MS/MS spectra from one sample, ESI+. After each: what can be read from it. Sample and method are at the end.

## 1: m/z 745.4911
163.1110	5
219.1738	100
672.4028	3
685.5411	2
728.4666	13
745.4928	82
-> Tentatively CC(C)(C)c1cc(Cn2c(=O)n(Cc3cc(C(C)(C)C)c(O)c(C(C)(C)C)c3)c(=O)n(Cc3cc(C(C)(C)C)c(O)c(C(C)(C)C)c3)c2=O)ccc1O (C44H61N3O6, [M+NH4]+). Likely class: Benzene and substituted derivatives. Observed at 4.3 min.
Candidates for C44H61N3O6 [M+NH4]+, with the chance of each: CC(C)(C)c1cc(Cn2c(=O)n(Cc3cc(C(C)(C)C)c(O)c(C(C)(C)C)c3)c(=O)n(Cc3cc(C(C)(C)C)c(O)c(C(C)(C)C)c3)c2=O)ccc1O 67%; none of these 33%
Assigned peaks: 163.1110 = C11H15O+; 219.1738 = C15H23O+; 728.4666 = C44H62N3O6+ (loss of NH3); 745.4928 = C44H65N4O6+ (precursor)

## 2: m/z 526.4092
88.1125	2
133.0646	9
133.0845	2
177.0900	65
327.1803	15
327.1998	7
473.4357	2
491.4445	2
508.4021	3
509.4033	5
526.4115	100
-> Formula candidates: C30H56NO6+ 0.86; C28H57NNaO6+ 0.13. If right, neutral C30H55NO6, [M+H]+. Under C30H56NO6+: fragment formulas: 508.4021 C30H54NO5+, 327.1803 C17H27O6+, 177.0900 C11H13O2+, 133.0646 C9H9O+. Observed at 4.3 min.

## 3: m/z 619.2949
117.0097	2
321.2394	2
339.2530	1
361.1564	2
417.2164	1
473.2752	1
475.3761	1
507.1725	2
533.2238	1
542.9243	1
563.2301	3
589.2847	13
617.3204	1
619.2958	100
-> Precursor loses CH2O to 589.2847, C4H8 to 563.2301. Observed at 4.3 min.

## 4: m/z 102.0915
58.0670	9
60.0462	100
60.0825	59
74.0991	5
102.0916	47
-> Best ion formula, uncertain: C5H12NO+. Observed at 4.5 min.

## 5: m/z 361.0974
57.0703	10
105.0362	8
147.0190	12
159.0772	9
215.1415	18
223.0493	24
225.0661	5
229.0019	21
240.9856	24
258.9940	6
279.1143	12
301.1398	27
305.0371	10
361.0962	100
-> By mass alone: 57.0703 C4H9+. Observed at 4.6 min.

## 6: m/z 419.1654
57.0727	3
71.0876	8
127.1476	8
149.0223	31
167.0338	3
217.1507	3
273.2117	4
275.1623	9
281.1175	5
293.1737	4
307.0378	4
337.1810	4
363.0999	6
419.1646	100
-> By mass alone: 127.1476 C9H19+. Observed at 4.6 min.

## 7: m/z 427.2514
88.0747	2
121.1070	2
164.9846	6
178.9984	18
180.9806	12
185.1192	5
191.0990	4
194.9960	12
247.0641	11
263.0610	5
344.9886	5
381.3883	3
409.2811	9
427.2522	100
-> By mass alone: 88.0747 C4H10NO+. Observed at 4.6 min.

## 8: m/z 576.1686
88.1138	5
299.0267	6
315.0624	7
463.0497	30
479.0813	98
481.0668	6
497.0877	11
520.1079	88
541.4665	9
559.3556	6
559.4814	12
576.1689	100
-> Precursor loses C4H8 to 520.1079. Formula candidates: C27H30NO13+ 0.13. Observed at 4.7 min.

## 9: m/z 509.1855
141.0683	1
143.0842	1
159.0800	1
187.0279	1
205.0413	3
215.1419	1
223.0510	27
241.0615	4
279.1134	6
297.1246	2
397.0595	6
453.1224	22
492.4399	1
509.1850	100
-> Likely metal adduct ion. Observed at 4.7 min.

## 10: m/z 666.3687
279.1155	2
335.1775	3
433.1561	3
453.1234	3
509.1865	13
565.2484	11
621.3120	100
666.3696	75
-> Precursor loses C2H7N to 621.3120. Formula candidates: C31H56NO14+ 0.26. Observed at 4.7 min.

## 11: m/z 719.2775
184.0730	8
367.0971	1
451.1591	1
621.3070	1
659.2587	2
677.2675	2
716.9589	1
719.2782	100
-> Precursor loses C2H2O to 677.2675, C2H4O2 to 659.2587. Observed at 4.7 min.

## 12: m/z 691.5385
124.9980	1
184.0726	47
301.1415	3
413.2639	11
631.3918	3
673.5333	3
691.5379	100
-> Tentatively the lipid SM 32:1;O3 (C37H75N2O7P, [M+H]+). Observed at 4.9 min.
Assigned peaks: 184.0726 = C5H15NO4P+; 413.2639 = C19H42O7P+; 673.5333 = C37H74N2O6P+ (loss of H2O); 691.5379 = C37H76N2O7P+ (precursor)

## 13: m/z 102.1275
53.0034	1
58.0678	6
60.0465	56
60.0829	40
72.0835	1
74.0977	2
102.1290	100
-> Best ion formula, uncertain: C6H16N+. Observed at 5.0 min.

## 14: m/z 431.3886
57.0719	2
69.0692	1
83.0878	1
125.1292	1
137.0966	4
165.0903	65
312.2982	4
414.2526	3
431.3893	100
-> Formula candidates: C29H51O2+ 0.77. If right, neutral C29H50O2, [M+H]+. Under C29H51O2+: main product ions: 165.0903 C10H13O2+, 137.0966 C9H13O+. Observed at 5.0 min.

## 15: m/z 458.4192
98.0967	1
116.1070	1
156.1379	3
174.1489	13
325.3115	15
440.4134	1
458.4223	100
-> C27H56NO4+; most likely C27H55NO4 as [M+H]+. No structure assigned. Likely class: Fatty Acyls. A better scan would help confirm this. Observed at 5.0 min.
Assigned peaks: 98.0967 = C6H12N+; 116.1070 = C6H14NO+; 156.1379 = C9H18NO+; 174.1489 = C9H20NO2+; 325.3115 = C21H41O2+ (loss of C6H15NO2); 458.4223 = C27H56NO4+ (precursor)

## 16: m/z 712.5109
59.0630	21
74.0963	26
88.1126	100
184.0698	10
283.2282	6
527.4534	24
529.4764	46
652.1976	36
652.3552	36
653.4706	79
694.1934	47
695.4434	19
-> By mass alone: 88.1126 C5H14N+, 74.0963 C4H12N+. Observed at 5.0 min.

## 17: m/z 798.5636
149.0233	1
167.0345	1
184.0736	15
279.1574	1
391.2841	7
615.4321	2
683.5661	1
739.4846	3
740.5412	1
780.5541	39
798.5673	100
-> C44H81NO9P+; most likely C44H80NO9P as [M+H]+. No structure assigned. Likely class: Glycerophospholipids. Observed at 5.0 min.
Assigned peaks: 184.0736 = C5H15NO4P+; 391.2841 = C24H39O4+; 739.4846 = C41H72O9P+ (loss of C3H9N); 780.5541 = C44H79NO8P+ (loss of H2O); 798.5673 = C44H81NO9P+ (precursor)

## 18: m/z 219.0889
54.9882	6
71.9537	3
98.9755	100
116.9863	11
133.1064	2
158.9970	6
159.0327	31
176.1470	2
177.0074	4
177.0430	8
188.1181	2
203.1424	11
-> Likely metal adduct ion. Observed at 5.0 min.

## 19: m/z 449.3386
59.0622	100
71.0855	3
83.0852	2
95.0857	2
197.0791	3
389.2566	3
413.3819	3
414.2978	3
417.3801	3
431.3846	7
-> Best ion formula, uncertain: C26H45N2O4+. A better scan would help confirm this. Observed at 5.0 min.

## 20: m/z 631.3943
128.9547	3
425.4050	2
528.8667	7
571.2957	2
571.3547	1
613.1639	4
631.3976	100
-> Best ion formula, uncertain: C35H60KO7+. This ion alone may not settle the call. Observed at 5.1 min.

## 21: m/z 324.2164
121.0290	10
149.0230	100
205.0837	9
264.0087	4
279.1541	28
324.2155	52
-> Ion formula C18H30NO4+; adduct and structure open. Likely class: Benzene and substituted derivatives. A better scan would help confirm this. Observed at 5.1 min.
Candidates for C18H26O4 [M+NH4]+, with the chance of each: Dipentyl phthalate, CCCCCOC(=O)c1ccccc1C(=O)OCCCCC 28%; none of these 72%
Assigned peaks: 121.0290 = C7H5O2+; 149.0230 = C8H5O3+ (loss of C10H25NO); 324.2155 = C18H30NO4+ (precursor)

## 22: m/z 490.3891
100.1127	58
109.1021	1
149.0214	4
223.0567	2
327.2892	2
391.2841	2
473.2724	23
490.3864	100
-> C30H52NO4+; most likely C30H51NO4 as [M+H]+. No structure assigned. Observed at 5.1 min.
Assigned peaks: 100.1127 = C6H14N+; 490.3864 = C30H52NO4+ (precursor)

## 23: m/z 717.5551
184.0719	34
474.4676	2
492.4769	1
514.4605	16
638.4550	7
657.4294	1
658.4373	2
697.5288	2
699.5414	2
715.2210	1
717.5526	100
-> Best ion formula, uncertain: C39H78N2O7P+. Observed at 5.1 min.
Assigned peaks: 184.0719 = C5H15NO4P+; 474.4676 = C32H60NO+; 492.4769 = C32H62NO2+; 699.5414 = C39H76N2O6P+ (loss of H2O); 717.5526 = C39H78N2O7P+ (precursor)

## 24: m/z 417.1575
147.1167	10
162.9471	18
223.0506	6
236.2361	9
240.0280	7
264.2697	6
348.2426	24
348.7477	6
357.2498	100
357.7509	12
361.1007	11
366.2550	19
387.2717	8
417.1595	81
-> Best ion formula, uncertain: C19H31O6P2+. Some main peaks are unassigned, so the spectrum may be mixed. Observed at 5.2 min.

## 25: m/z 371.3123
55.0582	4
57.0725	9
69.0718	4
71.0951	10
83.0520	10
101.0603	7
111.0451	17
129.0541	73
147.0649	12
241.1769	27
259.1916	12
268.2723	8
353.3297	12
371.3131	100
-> Ion formula C22H43O4+; adduct and structure open. A better scan would help confirm this. Observed at 5.2 min.
Assigned peaks: 101.0603 = C5H9O2+; 111.0451 = C6H7O2+; 129.0541 = C6H9O3+; 147.0649 = C6H11O4+; 259.1916 = C14H27O4+ (loss of C8H16); 371.3131 = C22H43O4+ (precursor)

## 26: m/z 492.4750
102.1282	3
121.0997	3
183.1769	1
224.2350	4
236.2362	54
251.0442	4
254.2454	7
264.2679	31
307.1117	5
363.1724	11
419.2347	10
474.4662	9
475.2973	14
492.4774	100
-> Ion formula C32H62NO2+; adduct and structure open. Likely class: Sphingolipids. A better scan would help confirm this. Observed at 5.2 min.
Assigned peaks: 102.1282 = C6H16N+; 236.2362 = C16H30N+; 264.2679 = C18H34N+; 474.4662 = C32H60NO+ (loss of H2O); 492.4774 = C32H62NO2+ (precursor)

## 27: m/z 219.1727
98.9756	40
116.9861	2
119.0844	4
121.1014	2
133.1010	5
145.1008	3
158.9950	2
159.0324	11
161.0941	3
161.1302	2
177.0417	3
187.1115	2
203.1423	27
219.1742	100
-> By mass alone: 145.1008 C11H13+, 133.1010 C10H13+. Observed at 5.3 min.

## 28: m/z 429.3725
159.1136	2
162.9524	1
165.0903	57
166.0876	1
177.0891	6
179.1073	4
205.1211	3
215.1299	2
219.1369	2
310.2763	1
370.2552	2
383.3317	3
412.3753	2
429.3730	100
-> Best ion formula, uncertain: C29H49O2+. Observed at 5.3 min.
Assigned peaks: 165.0903 = C10H13O2+; 179.1073 = C11H15O2+; 205.1211 = C13H17O2+; 383.3317 = C27H43O+ (loss of C2H6O); 429.3730 = C29H49O2+ (precursor)

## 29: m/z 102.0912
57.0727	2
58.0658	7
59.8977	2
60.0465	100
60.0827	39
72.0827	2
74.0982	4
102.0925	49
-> Best ion formula, uncertain: C5H12NO+. Observed at 5.4 min.

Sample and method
Organism or sample type: Homo sapiens
Preparation in this study: Serum lipid extraction.
Material: serum
Clinical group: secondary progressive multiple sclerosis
Method: LC-QTOF positive mode
Study: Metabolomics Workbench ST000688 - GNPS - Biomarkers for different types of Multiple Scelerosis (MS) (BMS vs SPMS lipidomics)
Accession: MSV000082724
